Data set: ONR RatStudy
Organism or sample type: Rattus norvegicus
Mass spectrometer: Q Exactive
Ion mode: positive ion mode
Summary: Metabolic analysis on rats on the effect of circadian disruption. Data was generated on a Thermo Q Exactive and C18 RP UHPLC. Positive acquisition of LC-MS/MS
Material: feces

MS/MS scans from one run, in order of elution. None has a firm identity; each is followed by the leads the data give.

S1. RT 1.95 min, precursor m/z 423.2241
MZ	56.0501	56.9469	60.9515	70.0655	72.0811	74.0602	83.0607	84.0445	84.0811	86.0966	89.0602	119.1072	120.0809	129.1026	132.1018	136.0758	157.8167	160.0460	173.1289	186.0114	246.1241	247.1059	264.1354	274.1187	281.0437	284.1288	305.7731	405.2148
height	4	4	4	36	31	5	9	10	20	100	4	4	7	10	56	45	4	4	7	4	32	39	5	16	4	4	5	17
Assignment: Tentatively Gln-Tyr-Ile, CCC(C)C(NC(=O)C(Cc1ccc(O)cc1)NC(=O)C(N)CCC(N)=O)C(=O)O or a related isomer (C20H30N4O6, [M+H]+). Confidence 0.51.
Candidates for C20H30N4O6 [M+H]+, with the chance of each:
17% Gln-Tyr-Leu, CC(C)CC(NC(=O)C(Cc1ccc(O)cc1)NC(=O)C(N)CCC(N)=O)C(=O)O
14% Gln-Tyr-Ile, CCC(C)C(NC(=O)C(Cc1ccc(O)cc1)NC(=O)C(N)CCC(N)=O)C(=O)O
69% something else
Annotated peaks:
405.2148: C20H29N4O5+ (H2O lost)
274.1187: C14H16N3O3+ (C6H15NO3 lost)
264.1354: C13H18N3O3+ (C7H13NO3 lost)
246.1241: C13H16N3O2+ (C7H15NO4 lost)
173.1289: C8H17N2O2+
136.0758: C8H10NO+
132.1018: C6H14NO2+
129.1026: C6H13N2O+
120.0809: C8H10N+
89.0602: C4H9O2+
86.0966: C5H12N+
84.0811: C5H10N+
84.0445: C4H6NO+
83.0607: C4H7N2+
74.0602: C3H8NO+
72.0811: C4H10N+
70.0655: C4H8N+

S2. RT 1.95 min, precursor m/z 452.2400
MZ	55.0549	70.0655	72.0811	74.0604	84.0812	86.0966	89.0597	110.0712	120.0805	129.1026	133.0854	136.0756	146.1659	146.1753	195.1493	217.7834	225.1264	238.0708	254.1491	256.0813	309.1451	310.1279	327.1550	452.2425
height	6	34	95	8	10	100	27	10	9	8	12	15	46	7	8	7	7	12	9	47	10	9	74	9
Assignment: By mass alone: 146.1659 C7H20N3+, 120.0805 C8H10N+, 89.0597 C4H9O2+, 86.0966 C5H12N+, 84.0812 C5H10N+, 74.0604 C3H8NO+, 72.0811 C4H10N+, 70.0655 C4H8N+, 55.0549 C4H7+. Candidate ion formulas, none certain: C22H34N3O7+, score 0.11. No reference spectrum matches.

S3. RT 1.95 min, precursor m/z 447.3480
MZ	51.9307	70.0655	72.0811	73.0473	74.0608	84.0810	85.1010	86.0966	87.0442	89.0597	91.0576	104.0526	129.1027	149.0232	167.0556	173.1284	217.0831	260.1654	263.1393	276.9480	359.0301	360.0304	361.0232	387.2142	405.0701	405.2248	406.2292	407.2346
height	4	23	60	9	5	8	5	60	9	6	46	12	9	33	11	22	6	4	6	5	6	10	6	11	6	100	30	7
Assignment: By mass alone: 89.0597 C4H9O2+, 87.0442 C4H7O2+, 86.0966 C5H12N+, 85.1010 C6H13+, 84.0810 C5H10N+, 72.0811 C4H10N+, 70.0655 C4H8N+. No confident formula. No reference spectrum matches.

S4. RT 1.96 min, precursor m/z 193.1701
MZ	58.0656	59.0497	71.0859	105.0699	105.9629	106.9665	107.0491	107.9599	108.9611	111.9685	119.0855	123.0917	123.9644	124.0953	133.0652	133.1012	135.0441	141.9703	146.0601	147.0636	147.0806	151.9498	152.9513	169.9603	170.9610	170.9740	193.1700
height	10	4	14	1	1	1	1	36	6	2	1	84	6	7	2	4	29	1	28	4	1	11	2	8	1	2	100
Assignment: Best ion formula, uncertain: C12H21N2+. Confidence 0.70.
Annotated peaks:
193.1700: precursor
133.1012: C10H13+ (C2H8N2 lost)
123.0917: C7H11N2+ (C5H10 lost)
71.0859: C5H11+ (C7H10N2 lost)
58.0656: C3H8N+ (C9H13N lost)

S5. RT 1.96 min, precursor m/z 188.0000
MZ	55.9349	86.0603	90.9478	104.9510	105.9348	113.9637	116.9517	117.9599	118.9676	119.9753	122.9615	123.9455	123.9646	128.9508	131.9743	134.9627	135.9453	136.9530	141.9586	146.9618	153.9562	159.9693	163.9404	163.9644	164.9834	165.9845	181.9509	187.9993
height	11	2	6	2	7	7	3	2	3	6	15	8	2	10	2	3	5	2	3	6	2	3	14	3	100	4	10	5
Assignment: Reads as inorganic or metal-containing ion. Confidence 0.80.

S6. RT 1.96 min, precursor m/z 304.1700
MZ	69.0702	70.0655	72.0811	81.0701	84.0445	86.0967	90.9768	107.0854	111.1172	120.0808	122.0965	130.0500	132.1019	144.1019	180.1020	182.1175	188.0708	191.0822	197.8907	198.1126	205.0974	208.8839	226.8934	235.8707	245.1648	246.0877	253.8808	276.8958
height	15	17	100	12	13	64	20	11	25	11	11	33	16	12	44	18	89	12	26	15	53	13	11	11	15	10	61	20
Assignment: By mass alone: 130.0500 C5H8NO3+, 122.0965 C8H12N+, 120.0808 C8H10N+, 111.1172 C8H15+, 107.0854 C8H11+, 86.0967 C5H12N+, 84.0445 C4H6NO+, 81.0701 C6H9+, 72.0811 C4H10N+, 70.0655 C4H8N+, 69.0702 C5H9+. No confident formula. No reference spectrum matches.

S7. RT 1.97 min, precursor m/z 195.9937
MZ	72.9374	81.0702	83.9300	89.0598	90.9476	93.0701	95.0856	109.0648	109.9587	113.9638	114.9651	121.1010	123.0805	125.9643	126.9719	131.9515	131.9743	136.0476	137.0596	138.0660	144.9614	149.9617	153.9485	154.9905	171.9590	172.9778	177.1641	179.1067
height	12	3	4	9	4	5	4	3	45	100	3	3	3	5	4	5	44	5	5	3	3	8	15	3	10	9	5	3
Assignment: Reads as inorganic or metal-containing ion. Confidence 0.80.

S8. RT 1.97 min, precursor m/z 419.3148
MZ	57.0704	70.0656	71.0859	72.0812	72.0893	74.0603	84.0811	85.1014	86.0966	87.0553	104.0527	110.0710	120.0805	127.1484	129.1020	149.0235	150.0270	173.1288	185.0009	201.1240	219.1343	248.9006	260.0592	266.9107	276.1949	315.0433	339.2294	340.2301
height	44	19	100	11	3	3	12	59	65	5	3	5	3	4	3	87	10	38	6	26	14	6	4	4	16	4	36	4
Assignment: By mass alone: 87.0553 C3H7N2O+, 86.0966 C5H12N+, 85.1014 C6H13+, 84.0811 C5H10N+, 72.0812 C4H10N+, 71.0859 C5H11+, 70.0656 C4H8N+, 57.0704 C4H9+. No confident formula. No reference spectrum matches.

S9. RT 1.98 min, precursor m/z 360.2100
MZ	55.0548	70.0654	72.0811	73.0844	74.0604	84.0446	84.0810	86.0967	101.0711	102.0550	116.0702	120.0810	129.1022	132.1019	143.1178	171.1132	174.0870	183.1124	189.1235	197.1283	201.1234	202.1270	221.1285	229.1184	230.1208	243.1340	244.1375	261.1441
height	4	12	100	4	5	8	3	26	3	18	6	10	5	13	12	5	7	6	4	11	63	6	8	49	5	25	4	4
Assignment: Ion C16H30N3O6+, likely [M+H]+ of C16H29N3O6; structure open. Confidence 0.97.
Candidates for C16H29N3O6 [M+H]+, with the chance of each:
7% Val-Glu-Ile, CCC(C)C(NC(=O)C(CCC(=O)O)NC(=O)C(N)C(C)C)C(=O)O
3% Glu-Val-Ile, CCC(C)C(NC(=O)C(NC(=O)C(N)CCC(=O)O)C(C)C)C(=O)O
90% something else
Annotated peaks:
261.1441: C11H21N2O5+ (C5H9NO lost)
243.1340: C11H19N2O4+ (C5H11NO2 lost)
229.1184: C10H17N2O4+ (C6H13NO2 lost)
201.1234: C9H17N2O3+ (C7H13NO3 lost)
197.1283: C10H17N2O2+ (C6H13NO4 lost)
183.1124: C9H15N2O2+ (C7H15NO4 lost)
174.0870: C6H12N3O3+ (C10H18O3 lost)
171.1132: C8H15N2O2+ (C8H15NO4 lost)
143.1178: C7H15N2O+
132.1019: C6H14NO2+
129.1022: C6H13N2O+
120.0810: C8H10N+
116.0702: C5H10NO2+
102.0550: C4H8NO2+
86.0967: C5H12N+
84.0446: C4H6NO+
74.0604: C3H8NO+
72.0811: C4H10N+
70.0654: C4H8N+

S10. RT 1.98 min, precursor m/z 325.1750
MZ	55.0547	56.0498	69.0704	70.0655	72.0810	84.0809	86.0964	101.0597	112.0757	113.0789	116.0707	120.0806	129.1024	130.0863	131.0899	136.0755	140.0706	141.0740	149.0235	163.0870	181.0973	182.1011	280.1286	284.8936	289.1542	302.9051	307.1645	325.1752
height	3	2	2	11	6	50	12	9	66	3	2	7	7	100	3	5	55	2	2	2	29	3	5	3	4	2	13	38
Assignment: Best ion formula, uncertain: C16H25N2O5+. Confidence 0.63.
Annotated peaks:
325.1752: precursor
307.1645: C16H23N2O4+ (H2O lost)
289.1542: C16H21N2O3+ (2 H2O lost)
181.0973: C9H13N2O2+ (C7H12O3 lost)
140.0706: C7H10NO2+ (C9H15NO3 lost)
136.0755: C8H10NO+ (C8H15NO4 lost)
130.0863: C6H12NO2+ (C10H13NO3 lost)
129.1024: C6H13N2O+ (C10H12O4 lost)
120.0806: C8H10N+
112.0757: C6H10NO+
101.0597: C5H9O2+
86.0964: C5H12N+
84.0809: C5H10N+
72.0810: C4H10N+
70.0655: C4H8N+

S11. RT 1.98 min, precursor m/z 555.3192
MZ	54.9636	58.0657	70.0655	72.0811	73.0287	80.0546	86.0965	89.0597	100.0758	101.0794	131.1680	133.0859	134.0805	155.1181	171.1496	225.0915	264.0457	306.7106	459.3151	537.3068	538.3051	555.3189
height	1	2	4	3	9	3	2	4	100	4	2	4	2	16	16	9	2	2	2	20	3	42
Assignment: Best ion formula, uncertain: C30H43N4O6+. This scan alone may not settle the call. Confidence 0.69.
Annotated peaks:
555.3189: precursor
537.3068: C30H41N4O5+ (H2O lost)
225.0915: C15H13O2+
171.1496: C9H19N2O+
155.1181: C8H15N2O+
100.0758: C5H10NO+
73.0287: C3H5O2+

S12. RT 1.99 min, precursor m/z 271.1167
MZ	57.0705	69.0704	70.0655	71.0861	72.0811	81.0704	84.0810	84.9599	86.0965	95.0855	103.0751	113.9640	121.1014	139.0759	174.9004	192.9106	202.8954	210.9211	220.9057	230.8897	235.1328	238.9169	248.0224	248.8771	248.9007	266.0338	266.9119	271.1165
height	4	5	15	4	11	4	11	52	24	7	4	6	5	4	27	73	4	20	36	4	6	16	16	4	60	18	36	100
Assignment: Reads as inorganic or metal-containing ion. Confidence 0.80.

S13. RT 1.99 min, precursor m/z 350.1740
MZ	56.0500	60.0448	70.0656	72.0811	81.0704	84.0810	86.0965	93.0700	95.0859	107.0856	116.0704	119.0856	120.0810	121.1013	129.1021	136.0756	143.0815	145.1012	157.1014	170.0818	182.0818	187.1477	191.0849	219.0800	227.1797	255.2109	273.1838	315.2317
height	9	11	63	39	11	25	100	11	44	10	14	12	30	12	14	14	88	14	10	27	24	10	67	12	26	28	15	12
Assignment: Ion C14H28N3O5S+, likely [M+H]+ of C14H27N3O5S; structure open. Likely class: Carboxylic acids and derivatives. This scan alone may not settle the call. Confidence 0.89.
Candidates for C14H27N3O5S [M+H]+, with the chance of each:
16% Ser-Met-Leu, CSCCC(NC(=O)C(N)CO)C(=O)NC(CC(C)C)C(=O)O
8% Ser-Met-Ile, CCC(C)C(NC(=O)C(CCSC)NC(=O)C(N)CO)C(=O)O
76% something else
Annotated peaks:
219.0800: C8H15N2O3S+ (C6H13NO2 lost)
191.0849: C7H15N2O2S+ (C7H13NO3 lost)
182.0818: C9H12NO3+ (C5H16N2O2S lost)
170.0818: C8H12NO3+ (C6H16N2O2S lost)
157.1014: C12H13+ (C2H15N3O5S lost)
145.1012: C11H13+
143.0815: C6H11N2O2+
136.0756: C8H10NO+
129.1021: C6H13N2O+
121.1013: C9H13+
120.0810: C8H10N+
119.0856: C9H11+
116.0704: C5H10NO2+
107.0856: C8H11+
95.0859: C7H11+
93.0700: C7H9+
86.0965: C5H12N+
84.0810: C5H10N+
81.0704: C6H9+
72.0811: C4H10N+
70.0656: C4H8N+
60.0448: C2H6NO+
56.0500: C3H6N+

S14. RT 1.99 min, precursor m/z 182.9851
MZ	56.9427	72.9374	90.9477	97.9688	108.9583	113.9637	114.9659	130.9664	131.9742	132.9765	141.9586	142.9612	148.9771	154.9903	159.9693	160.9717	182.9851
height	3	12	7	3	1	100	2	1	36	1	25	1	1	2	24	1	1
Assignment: Reads as inorganic or metal-containing ion. Confidence 0.80.

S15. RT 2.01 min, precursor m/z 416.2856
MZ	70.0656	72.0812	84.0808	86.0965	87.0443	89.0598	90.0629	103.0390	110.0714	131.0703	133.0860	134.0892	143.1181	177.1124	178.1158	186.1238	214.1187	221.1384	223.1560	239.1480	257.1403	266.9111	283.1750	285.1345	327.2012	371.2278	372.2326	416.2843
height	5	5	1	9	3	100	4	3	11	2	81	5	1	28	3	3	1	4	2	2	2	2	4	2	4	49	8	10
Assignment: Ion C18H42NO9+, likely [M+NH4]+ of C18H38O9; structure open. Likely class: Organooxygen compounds. Confidence 0.83.
Candidates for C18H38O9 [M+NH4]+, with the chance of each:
41% 3,6,9,12,15,18,21,24-octaoxahexacosan-1-ol, CCOCCOCCOCCOCCOCCOCCOCCOCCO
59% something else
Annotated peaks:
416.2843: precursor
371.2278: C16H35O9+ (C2H7N lost)
283.1750: C12H27O7+ (C6H15NO2 lost)
221.1384: C10H21O5+ (C8H21NO4 lost)
177.1124: C8H17O4+
133.0860: C6H13O3+
89.0598: C4H9O2+

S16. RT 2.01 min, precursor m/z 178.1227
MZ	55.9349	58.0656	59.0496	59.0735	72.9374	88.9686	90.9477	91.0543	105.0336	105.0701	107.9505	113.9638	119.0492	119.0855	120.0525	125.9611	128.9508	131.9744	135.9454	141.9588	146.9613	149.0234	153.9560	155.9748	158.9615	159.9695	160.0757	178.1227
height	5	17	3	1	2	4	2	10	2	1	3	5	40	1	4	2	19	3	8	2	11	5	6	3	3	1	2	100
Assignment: Tentatively trimethyl(phenacyl)azanium, C[N+](C)(C)CC(=O)c1ccccc1 or a related isomer (C11H16NO, [M]+). Confidence 0.51.
Candidates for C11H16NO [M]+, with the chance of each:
36% trimethyl(phenacyl)azanium, C[N+](C)(C)CC(=O)c1ccccc1
64% something else
Annotated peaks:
178.1227: precursor
119.0492: C8H7O+ (C3H9N lost)
91.0543: C7H7+ (C4H9NO lost)
59.0496: C3H7O+ (C8H9N lost)
58.0656: C3H8N+ (C8H8O lost)

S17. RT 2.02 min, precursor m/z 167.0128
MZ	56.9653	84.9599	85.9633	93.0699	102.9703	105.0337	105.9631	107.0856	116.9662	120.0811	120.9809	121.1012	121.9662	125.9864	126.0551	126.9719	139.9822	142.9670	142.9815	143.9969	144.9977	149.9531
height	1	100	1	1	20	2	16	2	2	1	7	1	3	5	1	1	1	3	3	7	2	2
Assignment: Reads as inorganic or metal-containing ion. Confidence 0.80.

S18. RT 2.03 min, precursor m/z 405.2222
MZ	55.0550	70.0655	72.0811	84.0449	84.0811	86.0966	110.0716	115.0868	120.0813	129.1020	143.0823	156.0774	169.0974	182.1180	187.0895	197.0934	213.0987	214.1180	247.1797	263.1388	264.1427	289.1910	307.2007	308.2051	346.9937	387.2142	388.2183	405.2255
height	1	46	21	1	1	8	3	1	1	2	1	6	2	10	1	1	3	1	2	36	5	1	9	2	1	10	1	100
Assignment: By mass alone: 86.0966 C5H12N+, 72.0811 C4H10N+, 70.0655 C4H8N+. No confident formula. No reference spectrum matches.

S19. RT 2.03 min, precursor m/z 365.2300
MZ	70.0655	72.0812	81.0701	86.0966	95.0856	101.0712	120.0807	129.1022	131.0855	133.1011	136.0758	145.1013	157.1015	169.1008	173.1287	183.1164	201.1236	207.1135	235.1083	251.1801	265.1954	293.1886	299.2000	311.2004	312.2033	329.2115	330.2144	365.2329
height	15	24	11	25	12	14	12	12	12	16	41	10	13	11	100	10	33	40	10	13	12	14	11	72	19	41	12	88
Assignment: By mass alone: 157.1015 C12H13+, 145.1013 C11H13+, 133.1011 C10H13+, 131.0855 C10H11+, 120.0807 C8H10N+, 101.0712 C4H9N2O+, 95.0856 C7H11+, 86.0966 C5H12N+, 81.0701 C6H9+, 72.0812 C4H10N+, 70.0655 C4H8N+. Candidate ion formulas, none certain: C17H29N6O3+, score 0.10. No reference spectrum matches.
